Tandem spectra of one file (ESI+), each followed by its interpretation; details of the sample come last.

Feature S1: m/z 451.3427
69.0703 29 C5H9+
81.0702 40 C6H9+
93.0701 29 C7H9+
95.0858 48 C7H11+
97.1014 27 C7H13+
105.0702 37 C8H9+
107.0859 48 C8H11+
109.1016 42 C8H13+
119.0861 37 C9H11+
121.1017 33 C9H13+
133.1019 32 C10H13+
145.1017 28 C11H13+
147.1174 46 C11H15+
159.1172 36 C12H15+
161.1329 38 C12H17+
397.3112 62 C27H41O2+ (3 H2O lost)
411.2513 100
415.3214 60 C27H43O3+ (2 H2O lost)
Assignment: Composition C27H47O5+; not identified further. Class: Steroids and steroid derivatives. (p = 1.00). It comes off at 4.8 min.

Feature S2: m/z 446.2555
69.0339 5 C4H5O+
69.0703 4 C5H9+
81.0702 7 C6H9+
85.0287 16 C4H5O2+
86.0320 4
86.0967 4
93.0701 4
95.0858 7 C7H11+
107.0859 10 C8H11+
109.1017 5 C8H13+
119.0861 100 C9H11+
120.0894 9
135.0811 32 C9H11O+
135.1175 4
149.0966 5 C10H13O+
306.2798 56
307.2829 8
428.3017 3
Assignment: Ion formula probably C25H36NO6+. This scan alone may not settle the call. (p = 0.70). It comes off at 4.8 min.
Ranked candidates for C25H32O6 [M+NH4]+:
- 0.08 Cc1ccc(C2OC(C(O)CO)C3OC(c4ccc(C)c(C)c4)OC(C)C3O2)cc1C
- 0.06 Cc1ccc(C2OC3COC(c4ccc(C(C)C)cc4)OC3C(C(O)CO)O2)cc1C
- 0.03 Cc1ccc(C2OCC3OC(c4ccc(C(C)C)cc4)OC(C(O)CO)C3O2)cc1C
- 0.83 other

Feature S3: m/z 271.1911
69.0703 16 C5H9+
81.0702 24 C6H9+
83.0858 15 C6H11+
93.0701 30 C7H9+
95.0857 26 C7H11+
109.1016 18 C8H13+
119.0861 32 C9H11+
121.1017 22 C9H13+
123.0810 16 C8H11O+
133.1019 17 C10H13+
137.0969 19 C9H13O+
161.1328 15 C12H17+
175.1487 42 C13H19+ (C2H8O4 lost)
185.1332 28 C14H17+ (CH10O4 lost)
203.1439 41 C14H19O+ (CH8O3 lost)
221.1541 100 C14H21O2+ (CH6O2 lost)
222.1573 18
257.1755 22 C14H25O4+ (CH2 lost)
Assignment: A weak lead: FA 14:2;O2 methyl ester, C15H26O4, [M+H]+. (p = 0.52). It comes off at 5.0 min.

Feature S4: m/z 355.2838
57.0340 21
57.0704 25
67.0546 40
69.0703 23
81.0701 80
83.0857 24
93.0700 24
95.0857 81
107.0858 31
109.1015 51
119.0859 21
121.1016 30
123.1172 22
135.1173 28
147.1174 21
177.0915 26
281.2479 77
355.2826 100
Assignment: Fragments with one fitting formula: 147.1174 C11H15+, 135.1173 C10H15+, 123.1172 C9H15+, 121.1016 C9H13+, 119.0859 C9H11+, 109.1015 C8H13+, 107.0858 C8H11+, 95.0857 C7H11+, 93.0700 C7H9+, 83.0857 C6H11+, 81.0701 C6H9+, 69.0703 C5H9+, 67.0546 C5H7+, 57.0704 C4H9+, 57.0340 C3H5O+. No confident formula. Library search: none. It comes off at 5.3 min.

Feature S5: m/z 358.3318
57.0340 47 C3H5O+
57.0704 16 C4H9+
67.0546 32 C5H7+
69.0703 32 C5H9+
71.0859 14 C5H11+
75.0444 74 C3H7O2+
81.0701 65 C6H9+
83.0858 48 C6H11+
93.0700 12 C7H9+
95.0857 100 C7H11+
97.1014 63 C7H13+
109.1015 56 C8H13+
111.1171 25 C8H15+
121.1016 17 C9H13+
123.1172 27 C9H15+
135.1174 16 C10H15+
137.1331 13 C10H17+
277.2167 17
Assignment: Ion C21H44NO3+, likely [M+NH4]+ of C21H40O3; structure open. (p = 0.89). It comes off at 5.4 min.

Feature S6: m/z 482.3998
81.0701 35 C6H9+
89.0598 37
95.0857 100 C7H11+
107.0858 50 C8H11+
109.1015 62 C8H13+
111.0808 38 C7H11O+
121.1016 48 C9H13+
133.1017 36 C10H13+
135.1174 46 C10H15+
149.1329 47 C11H17+
155.0107 35
161.1327 44 C12H17+
163.1483 71 C12H19+
175.1486 41 C13H19+
189.1645 44 C14H21+
203.1801 49 C15H23+
215.1798 38 C16H23+
423.3626 44 C30H47O+ (C2H5NO lost)
Assignment: Ion formula probably C32H52NO2+. Another ion of the same compound would help confirm this. (p = 0.79). It comes off at 5.5 min.

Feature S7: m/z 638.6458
57.0704 30 C4H9+
60.0449 92 C2H6NO+
67.0547 39 C5H7+
71.0859 33 C5H11+
81.0701 51 C6H9+
83.0858 37 C6H11+
95.0857 55 C7H11+
109.1015 34 C8H13+
264.2691 52 C18H34N+
265.2725 35
266.2850 69 C18H36N+
268.3004 29 C18H38N+
284.2951 100 C18H38NO+
310.3112 28 C20H40NO+
354.3737 48 C23H48NO+
620.6349 86 C41H82NO2+ (H2O lost)
621.6384 45
622.6108 28
Assignment: A weak lead: Cer 41:0;O2, C41H83NO3, [M+H]+. (p = 0.61). It comes off at 5.9 min.

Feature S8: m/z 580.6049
57.0704 13 C4H9+
69.0703 19 C5H9+
83.0858 17 C6H11+
97.1014 14 C7H13+
145.0864 20
240.2689 100 C16H34N+
241.2723 21
258.2793 10 C16H36NO+
268.3002 93 C18H38N+
269.3036 18
281.2957 17
282.2796 42 C18H36NO+
299.3057 13
312.3265 21 C20H42NO+
339.2898 10
340.3581 24 C22H46NO+
562.5927 25 C38H76NO+ (H2O lost)
563.5950 9
Assignment: Ion C38H78NO2+, likely [M+H]+ of C38H77NO2; structure open. (p = 0.79). It comes off at 6.1 min.
Ranked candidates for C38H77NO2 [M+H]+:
- 0.07 N-[(2S,3R)-3-hydroxyoctadecan-2-yl]icosanamide, CCCCCCCCCCCCCCCCCCCC(=O)NC(C)C(O)CCCCCCCCCCCCCCC
- 0.05 CCCCCCCCCCCCCCCCCCCCCC(=O)NC(C)C(O)CCCCCCCCCCCCC (in silico)
- 0.04 CCCCCCCCCCCCCCCCCCCCCC(=O)NC(O)CCCCCCCCCCCCCCC (in silico)
- 0.84 other

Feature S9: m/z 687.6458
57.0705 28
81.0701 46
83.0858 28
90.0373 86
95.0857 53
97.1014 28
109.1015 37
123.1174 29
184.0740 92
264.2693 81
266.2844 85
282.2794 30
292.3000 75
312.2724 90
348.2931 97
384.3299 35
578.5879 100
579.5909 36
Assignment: Fragments with one fitting formula: 123.1174 C9H15+, 109.1015 C8H13+, 97.1014 C7H13+, 95.0857 C7H11+, 83.0858 C6H11+, 81.0701 C6H9+, 57.0705 C4H9+. No confident formula. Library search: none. It comes off at 6.4 min.

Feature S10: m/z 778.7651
60.0449 7 C2H6NO+
67.0546 6 C5H7+
69.0702 6 C5H9+
81.0701 8 C6H9+
82.0654 7 C5H8N+
95.0858 8 C7H11+
97.1013 6 C7H13+
184.0740 18
236.2376 12 C16H30N+
250.2535 21 C17H32N+
252.2689 12 C17H34N+
264.2690 100 C18H34N+
265.2723 21
266.2860 6 C18H36N+
282.2796 12 C18H36NO+
284.2952 8 C18H38NO+
292.3005 8 C20H38N+
520.5120 10 C34H66NO2+
Assignment: Ion formula probably C50H100NO4+. (p = 0.52). It comes off at 6.4 min.

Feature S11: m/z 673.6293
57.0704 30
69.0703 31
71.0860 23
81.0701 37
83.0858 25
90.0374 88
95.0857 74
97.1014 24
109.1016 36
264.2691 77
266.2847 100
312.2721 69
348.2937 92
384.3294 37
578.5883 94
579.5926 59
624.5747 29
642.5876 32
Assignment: Precursor loses CH5N to 642.5876. Fragments with one fitting formula: 109.1016 C8H13+, 97.1014 C7H13+, 95.0857 C7H11+, 83.0858 C6H11+, 81.0701 C6H9+, 71.0860 C5H11+, 69.0703 C5H9+, 57.0704 C4H9+. No confident formula. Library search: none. It comes off at 6.5 min.

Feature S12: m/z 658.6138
57.0705 3 C4H9+
67.0547 3 C5H7+
69.0702 3 C5H9+
70.0655 6 C4H8N+
71.0859 4 C5H11+
81.0701 10 C6H9+
95.0856 6 C7H11+
109.1016 5 C8H13+
264.2686 12 C18H34N+
266.2847 14 C18H36N+
281.2297 6
282.2803 3 C18H36NO+
292.3006 6 C20H38N+
298.2568 5
346.2593 10
436.1135 3
640.5500 4
658.6116 100 C41H81NNaO3+ precursor
Assignment: A weak lead: Cer 41:1;O2, C41H81NO3, [M+Na]+. Another ion of the same compound would help confirm this. (p = 0.70). It comes off at 7.4 min.

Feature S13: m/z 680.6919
57.0704 21 C4H9+
60.0449 57 C2H6NO+
67.0546 24 C5H7+
81.0701 37 C6H9+
83.0857 21 C6H11+
95.0856 31 C7H11+
97.1014 17 C7H13+
109.1016 17 C8H13+
250.2532 100 C17H32N+
251.2568 18
264.2690 31 C18H34N+
266.2846 45 C18H36N+
284.2950 66 C18H38NO+
302.3058 16 C18H40NO2+
312.3266 20 C20H42NO+
396.4203 33 C26H54NO+
662.6841 40 C44H88NO2+ (H2O lost)
663.6865 30
Assignment: A weak lead: Cer 44:0;O2, C44H89NO3, [M+H]+. (p = 0.58). It comes off at 7.5 min.

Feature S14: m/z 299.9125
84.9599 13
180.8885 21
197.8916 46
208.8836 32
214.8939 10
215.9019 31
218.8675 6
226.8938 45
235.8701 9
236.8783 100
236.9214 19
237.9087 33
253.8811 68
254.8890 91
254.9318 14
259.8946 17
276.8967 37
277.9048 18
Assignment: Likely inorganic or metal-containing ion. (p = 0.80). It comes off at 7.9 min.

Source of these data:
Organism: Mus musculus
MS platform: Q-Exactive
Material: feces
Genotype: Apoe knockout
Study: ApoEKO IHC mousegut
